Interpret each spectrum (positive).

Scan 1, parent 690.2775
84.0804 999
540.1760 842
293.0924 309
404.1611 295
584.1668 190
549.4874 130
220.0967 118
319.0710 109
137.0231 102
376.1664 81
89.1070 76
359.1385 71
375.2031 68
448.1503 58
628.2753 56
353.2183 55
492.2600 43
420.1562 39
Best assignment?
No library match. Formula: undetermined. Small ions: 89.1070 C4H13N2+, 84.0804 C5H10N+. Commonly read as 84.0804 (lysine or pipecolate immonium), though other structures fit. It comes off at 339 s.

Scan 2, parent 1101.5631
480.2830 999
337.2249 864
365.2198 806
1101.5636 442 C50H77N12O16+ (precursor)
724.4039 419
183.1493 380 C10H19N2O+
609.3378 221
155.0817 207 C7H11N2O2+
887.4723 190
986.5112 185
252.1337 178 C12H18N3O3+
136.0758 173 C8H10NO+
217.1349 125
211.1450 106 C11H19N2O2+
245.1279 95 C14H17N2O2+
627.3580 95
187.1077 92 C8H15N2O3+
447.2324 66
Best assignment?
Likely formula C25H38N6O8 ([2M+H]+, ion C50H77N12O16+). Another ion of the same compound would help confirm this. It comes off at 344 s.

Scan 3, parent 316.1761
82.0413 999
139.0993 897
209.1419 728 C12H19NO2+•
98.0600 696 C5H8NO+
110.0601 542 C6H8NO+
152.1073 502 C9H14NO+
58.0651 467 C3H8N+
138.0915 324 C8H12NO+
256.1552 246 C13H22NO4+ (C2H4O2 lost)
166.1227 197 C10H16NO+
81.0334 191 C5H5O+
181.1467 179
126.0371 157
128.1069 114 C7H14NO+
99.0442 98 C5H7O2+
166.0868 88 C9H12NO2+
150.0913 78 C9H12NO+
208.1341 73 C12H18NO2+
Annotation?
Best ion formula, uncertain: C15H26NO6+. It comes off at 335 s.

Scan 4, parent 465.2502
141.1023 999 C7H13N2O+
86.0964 561 C5H12N+
159.0918 403 C10H11N2+
272.1765 339 C16H22N3O+
300.1715 251 C17H22N3O2+
335.1395 186 C20H19N2O3+
187.0869 182 C11H11N2O+
132.0808 130 C9H10N+
130.0652 111 C9H8N+
113.1073 101 C6H13N2+
144.0809 71 C10H10N+
352.1659 64 C20H22N3O3+
227.1546 56 C15H19N2+
170.0603 42 C11H8NO+
120.0809 41 C8H10N+
69.0698 35
What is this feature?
[M+H]+ of C26H32N4O4; a weak lead is CCC(C)C(N)C(=O)NC(Cc1c[nH]c2ccccc12)C(=O)NC(Cc1ccccc1)C(=O)O or something close to it. Likely class: Polypeptides. It comes off at 335 s.
Structure candidates for C26H32N4O4 [M+H]+, most likely first: CCC(C)C(N)C(=O)NC(Cc1c[nH]c2ccccc12)C(=O)NC(Cc1ccccc1)C(=O)O, p=53% | CC(C)CC(N)C(=O)NC(Cc1c[nH]c2ccccc12)C(=O)NC(Cc1ccccc1)C(=O)O, p=4% | none of these, p=43%

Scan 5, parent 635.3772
169.1339 999 C9H17N2O+
170.1371 375
197.1288 193 C10H17N2O2+
86.0963 182 C5H12N+
353.2196 147
84.0807 143 C5H10N+
422.2498 118 C18H36N3O8+
521.3157 110
116.0706 109 C5H10NO2+
493.3220 109 C22H45N4O8+
198.1322 95
313.1969 79 C12H29N2O7+
120.0806 67 C8H10N+
421.2462 60
312.1923 59 C15H26N3O4+
217.2032 46
89.1076 39
324.1952 38
Identity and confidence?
Likely formula C31H50N6O8 ([M+H]+, ion C31H51N6O8+). A better scan would help confirm this. It comes off at 333 s.

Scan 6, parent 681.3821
86.0962 999 C5H12N+
467.2497 549 C22H35N4O7+
354.1659 505 C16H24N3O6+
197.1283 330 C10H17N2O2+
439.2553 286
102.0547 207 C4H8NO2+
225.1235 175 C11H17N2O3+
566.3191 162 C27H44N5O8+
116.0703 142 C5H10NO2+
215.1390 131 C10H19N2O3+
326.1710 75 C15H24N3O5+
84.0442 75 C4H6NO+
243.1339 55 C11H19N2O4+
185.1649 51 C10H21N2O+
538.3182 42
What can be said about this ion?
Likely formula C32H52N6O10 ([M+H]+, ion C32H53N6O10+). It comes off at 338 s.

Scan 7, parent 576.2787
576.2804 999 C28H43NNaO10+ (precursor)
516.2595 552 C28H38NO8+ (H5NaO2 lost)
446.2174 315 C24H32NO7+
89.0596 175 C4H9O2+
208.1343 112
454.2556 111 C25H37NNaO5+
133.0860 108 C6H13O3+
154.0860 78 C8H12NO2+
84.0807 67 C5H10N+
98.0599 63 C5H8NO+
87.0440 63 C4H7O2+
419.2065 61 C23H31O7+
328.1873 57 C18H27NNaO3+
472.2672 56 C25H39NNaO6+
86.0963 56 C5H12N+
330.0432 51 C10H13NNaO10+
203.9428 45
Best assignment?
Likely formula C28H43NO10 ([M+Na]+, ion C28H43NNaO10+). It comes off at 335 s.

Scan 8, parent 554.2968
476.2663 999
268.1553 907 C14H22NO4+
98.0600 883 C5H8NO+
432.2767 648
154.0864 644 C8H12NO2+
494.2764 431 C26H40NO8+ (C2H4O2 lost)
208.1337 379 C12H18NO2+
99.0440 345 C5H7O2+
110.0964 300 C7H12N+
458.2552 294 C26H36NO6+ (C2H8O4 lost)
414.2655 286 C25H36NO4+
128.1073 251 C7H14NO+
180.1387 221 C11H18NO+
250.1444 180 C14H20NO3+
95.0489 157 C6H7O+
173.1329 156 C13H17+
396.2484 155
81.0699 148 C6H9+
Identity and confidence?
Likely formula C28H43NO10 ([M+H]+, ion C28H44NO10+). It comes off at 335 s.

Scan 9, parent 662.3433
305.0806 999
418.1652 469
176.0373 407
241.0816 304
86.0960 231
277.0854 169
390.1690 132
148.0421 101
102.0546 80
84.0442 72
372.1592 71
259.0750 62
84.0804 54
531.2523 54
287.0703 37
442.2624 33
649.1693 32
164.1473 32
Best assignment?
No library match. Formula: undetermined. Small ions: 102.0546 C4H8NO2+, 86.0960 C5H12N+, 84.0804 C5H10N+, 84.0442 C4H6NO+. Commonly read as 86.0960 (leucine or isoleucine immonium), though other structures fit. It comes off at 341 s.

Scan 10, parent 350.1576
98.0600 999 C5H8NO+
268.1544 666 C14H22NO4+ (C2H3NaO2 lost)
350.1571 605 C16H25NNaO6+ (precursor)
290.1365 435 C14H21NNaO4+ (C2H4O2 lost)
220.0945 351 C10H15NNaO3+
153.0910 327 C9H13O2+
107.0854 168 C8H11+
125.0960 156 C8H13O+
97.0647 101 C6H9O+
152.1069 95 C9H14NO+
93.0698 81 C7H9+
135.0803 73 C9H11O+
171.1016 58 C9H15O3+
111.0803 57 C7H11O+
99.0440 52 C5H7O2+
250.1438 49 C14H20NO3+
110.0965 46 C7H12N+
109.1011 30
Which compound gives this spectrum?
Best ion formula, uncertain: C16H25NNaO6+. It comes off at 340 s.
Structure candidates for C16H25NO6 [M+Na]+, most likely first: CC(=O)OC(C)C=CC(=O)NC1CC(C)C(CC(=O)O)OC1C (in silico), p=8% | CC(=O)OCC=C(C)C(=O)NC1OC(CC(=O)O)C(C)CC1C (in silico), p=3% | none of these, p=89%

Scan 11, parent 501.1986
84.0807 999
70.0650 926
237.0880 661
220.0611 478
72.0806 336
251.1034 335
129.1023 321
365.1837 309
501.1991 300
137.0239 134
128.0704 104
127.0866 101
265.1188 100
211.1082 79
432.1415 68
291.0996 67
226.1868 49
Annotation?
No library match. Formula: undetermined. Small ions: 129.1023 C6H13N2O+, 128.0704 C6H10NO2+, 127.0866 C6H11N2O+, 84.0807 C5H10N+, 72.0806 C4H10N+, 70.0650 C4H8N+. Commonly read as 84.0807 (lysine or pipecolate immonium), 70.0650 (proline immonium), though other structures fit. It comes off at 332 s.

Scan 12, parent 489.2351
70.0649 999 C4H8N+
183.1493 919 C10H19N2O+
116.0704 909 C5H10NO2+
84.0805 850 C5H10N+
86.0962 663 C5H12N+
72.0805 659 C4H10N+
211.1443 543 C11H19N2O2+
120.0806 333 C8H10N+
117.0738 325
279.1713 261 C15H23N2O3+
89.1071 205 C4H13N2+
220.0971 184 C12H14NO3+
87.0995 170
353.2189 144 C17H29N4O4+
233.1656 90 C14H21N2O+
429.2474 83
118.0748 81
489.2356 80 C24H33N4O7+ (precursor)
Which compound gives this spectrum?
Tentatively Cepaciachelin, NCCCCNC(=O)C(CCCCNC(=O)c1cccc(O)c1O)NC(=O)c1cccc(O)c1O (C24H32N4O7, [M+H]+). Likely class: Benzene and substituted derivatives. A better scan would help confirm this. It comes off at 338 s.
Structure candidates for C24H32N4O7 [M+H]+, most likely first: Cepaciachelin, NCCCCNC(=O)C(CCCCNC(=O)c1cccc(O)c1O)NC(=O)c1cccc(O)c1O, p=68% | none of these, p=32%

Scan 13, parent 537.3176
316.2275 999 C20H30NO2+
537.3165 999 C28H45N2O8+ (precursor)
268.1545 948 C14H22NO4+
98.0597 856 C5H8NO+
154.0860 778 C8H12NO2+
442.2598 664 C26H36NO5+ (C2H9NO3 lost)
208.1332 500 C12H18NO2+
477.2950 381 C26H41N2O6+ (C2H4O2 lost)
459.2846 347 C26H39N2O5+ (C2H6O3 lost)
110.0960 302 C7H12N+
128.1067 287 C7H14NO+
145.0492 277 C6H9O4+
99.0437 268 C5H7O2+
519.3065 216 C28H43N2O7+ (H2O lost)
150.0909 211 C9H12NO+
127.0386 191 C6H7O3+
95.0851 176 C7H11+
81.0695 170 C6H9+
What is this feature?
Likely formula C28H44N2O8 ([M+H]+, ion C28H45N2O8+). It comes off at 339 s.

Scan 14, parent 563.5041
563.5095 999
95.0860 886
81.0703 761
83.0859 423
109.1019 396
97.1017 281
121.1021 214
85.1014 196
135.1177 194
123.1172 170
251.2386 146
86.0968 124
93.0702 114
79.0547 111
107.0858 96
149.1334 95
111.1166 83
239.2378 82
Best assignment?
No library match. Formula: undetermined. Small ions: 123.1172 C9H15+, 111.1166 C8H15+, 107.0858 C8H11+, 97.1017 C7H13+, 95.0860 C7H11+, 93.0702 C7H9+, 86.0968 C5H12N+, 85.1014 C6H13+, 83.0859 C6H11+, 81.0703 C6H9+, 79.0547 C6H7+. It comes off at 344 s.

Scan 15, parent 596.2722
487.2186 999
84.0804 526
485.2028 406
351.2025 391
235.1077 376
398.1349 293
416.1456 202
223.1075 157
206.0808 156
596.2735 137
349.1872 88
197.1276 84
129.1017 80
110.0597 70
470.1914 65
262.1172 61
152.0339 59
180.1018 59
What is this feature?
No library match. Formula: undetermined. Small ions: 110.0597 C6H8NO+, 84.0804 C5H10N+. Commonly read as 84.0804 (lysine or pipecolate immonium), though other structures fit. It comes off at 337 s.

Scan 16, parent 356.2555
154.1591 999 C10H20N+
199.0871 424
171.0922 413 C11H11N2+
243.1714 329
86.0963 270 C5H12N+
91.0540 205 C7H7+
211.1812 175 C12H23N2O+
356.2567 118 C18H34N3O4+ (precursor)
98.0966 115 C6H12N+
84.0809 100 C5H10N+
72.0807 93 C4H10N+
156.0807 67 C11H10N+
239.1774 63
169.0758 62 C11H9N2+
170.0602 59 C11H8NO+
197.1658 54 C11H21N2O+
69.0700 51 C5H9+
138.8372 45
What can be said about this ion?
Likely formula C18H33N3O4 ([M+H]+, ion C18H34N3O4+). Likely class: Carboxylic acids and derivatives. It comes off at 334 s.

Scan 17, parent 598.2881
255.1129 999 C15H15N2O2+
283.1083 639 C16H15N2O3+
380.1620 297 C23H24O5+•
227.1178 256 C14H15N2O+
255.1440 37
535.9974 35
329.2420 30
Best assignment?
Likely formula C30H39N5O8 ([M+H]+, ion C30H40N5O8+). It comes off at 347 s.

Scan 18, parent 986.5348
480.2812 999
337.2231 943
986.5301 896 C51H72N9O11+ (precursor)
365.2179 852
183.1489 434 C10H19N2O+
724.4001 391
217.1333 313 C13H17N2O+
155.0811 302 C7H11N2O2+
252.1337 163 C12H18N3O3+
609.3402 150
245.1280 141 C14H17N2O2+
235.1437 132 C13H19N2O2+
136.0752 125 C8H10NO+
270.1455 119
627.3490 97
240.1709 87 C12H22N3O2+
871.4680 86 C46H63N8O9+
326.2074 82 C16H28N3O4+
What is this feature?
[M+H]+ of C51H71N9O11; a weak lead is CCC(C)C(NC(=O)C1CCCN1C(=O)CNC(=O)C1CCCN1C(=O)C(Cc1ccccc1)NC(=O)C1CCCN1C(=O)C(Cc1ccc(O)cc1)NC(=O)C(N)C(C)C)C(=O)N1CCCC1C(=O)O or something close to it. Likely class: Carboxylic acids and derivatives. It comes off at 342 s.

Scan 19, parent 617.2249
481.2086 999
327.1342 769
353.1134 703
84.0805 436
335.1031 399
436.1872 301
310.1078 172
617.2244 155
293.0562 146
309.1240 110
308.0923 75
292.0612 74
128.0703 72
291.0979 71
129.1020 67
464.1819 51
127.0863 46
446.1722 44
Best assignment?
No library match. Ranked ion formulas (unconfirmed): C32H33N4O9+, score 0.13. Small ions: 129.1020 C6H13N2O+, 128.0703 C6H10NO2+, 84.0805 C5H10N+. Commonly read as 84.0805 (lysine or pipecolate immonium), though other structures fit. It comes off at 337 s.

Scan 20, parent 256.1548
82.0412 999
98.0600 728 C5H8NO+
58.0651 505 C3H8N+
139.0994 489
152.1073 444 C9H14NO+
110.0601 422 C6H8NO+
209.1418 238 C12H19NO2+•
81.0334 224 C5H5O+
166.1226 200 C10H16NO+ (C3H6O3 lost)
138.0914 199 C8H12NO+
256.1542 111 C13H22NO4+ (precursor)
57.0700 101 C4H9+
154.1228 100 C9H16NO+
81.0698 91 C6H9+
166.0868 78 C9H12NO2+ (C4H10O2 lost)
88.0756 77 C4H10NO+
100.1115 65 C6H14N+
74.0599 58 C3H8NO+
Identity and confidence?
Best ion formula, uncertain: C13H22NO4+. It comes off at 336 s.

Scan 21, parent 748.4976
520.3592 999
407.2742 883
633.4461 744
308.2029 579
211.1479 522 C16H19+
183.1523 486
379.2783 312
607.5424 280
86.0977 279
492.3640 239
310.2188 227 C10H28N7O4+
421.2894 198
635.4259 192
605.4528 134
98.0614 131
423.3054 104
126.0569 86
393.2943 81
What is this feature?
Likely formula C38H65N7O8 ([M+H]+, ion C38H66N7O8+). Likely class: Polypeptides. A better scan would help confirm this. It comes off at 347 s.

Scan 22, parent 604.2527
446.2538 999 C25H36NO6+
428.2436 679 C25H34NO5+
98.0600 380 C5H8NO+
332.2223 359 C20H30NO3+
318.2065 217 C19H28NO3+
208.1334 196 C12H18NO2+
154.0863 185 C8H12NO2+
544.2298 160 C25H39NO10P+ (C2H4O2 lost)
268.1546 152 C14H22NO4+
410.2335 89 C25H32NO4+
99.0440 78 C5H7O2+
110.0965 78 C7H12N+
464.2647 74 C25H38NO7+
488.2640 69
128.1069 60 C7H14NO+
470.1937 57 C22H33NO8P+
526.2189 57 C25H37NO9P+ (C2H6O3 lost)
374.2328 54 C22H32NO4+
Which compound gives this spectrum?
Best ion formula, uncertain: C27H43NO12P+. It comes off at 342 s.

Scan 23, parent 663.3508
364.1865 999 C18H26N3O5+
199.1076 388 C9H15N2O3+
171.1126 298 C8H15N2O2+
267.1338 260 C13H19N2O4+
141.1020 189 C7H13N2O+
300.1714 128 C17H22N3O2+
86.0961 125 C5H12N+
346.1759 109 C18H24N3O4+
272.1752 73 C16H22N3O+
159.0915 51 C10H11N2+
277.1161 42
166.0863 40
187.0864 33
84.0807 31
Identity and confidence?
Best ion formula, uncertain: C35H47N6O7+. It comes off at 335 s.

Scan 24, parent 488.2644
428.2441 999 C25H34NO5+ (C2H4O2 lost)
98.0601 859 C5H8NO+
154.0865 181 C8H12NO2+
145.1014 102 C11H13+
107.0856 89 C8H11+
116.0708 88 C5H10NO2+
131.0857 86 C10H11+
133.1014 81 C10H13+
173.0965 67 C12H13O+
86.0965 66 C5H12N+
400.2490 62 C24H34NO4+ (C3H4O3 lost)
95.0856 60 C7H11+
93.0700 60 C7H9+
128.1071 57 C7H14NO+
119.0857 57 C9H11+
201.0914 56 C13H13O2+
110.0965 55 C7H12N+
173.1329 55 C13H17+
Which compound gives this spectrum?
Likely formula C27H37NO7 ([M+H]+, ion C27H38NO7+). It comes off at 341 s.

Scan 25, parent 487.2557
116.0703 999 C5H10NO2+
86.0961 493 C5H12N+
70.0648 202 C4H8N+
231.1130 66 C13H15N2O2+
229.1549 54 C11H21N2O3+
Identity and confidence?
Best ion formula, uncertain: C25H35N4O6+. It comes off at 339 s.
Structure candidates for C25H34N4O6 [M+H]+, most likely first: CC(C)CC(NC(=O)C(Cc1ccccc1)NC(=O)C1CCC(=O)N1)C(=O)N1CCCC1C(=O)O (in silico), p=14% | none of these, p=86%

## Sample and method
Species: Burkholderia
Mass spectrometer: Orbitrap ID-X
Study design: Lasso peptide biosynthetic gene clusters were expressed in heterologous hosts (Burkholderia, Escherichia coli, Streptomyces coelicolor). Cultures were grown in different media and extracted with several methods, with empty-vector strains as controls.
Extract: butanol
Method: Orbitrap ID-X LC-MS/MS
Medium: M9
Title: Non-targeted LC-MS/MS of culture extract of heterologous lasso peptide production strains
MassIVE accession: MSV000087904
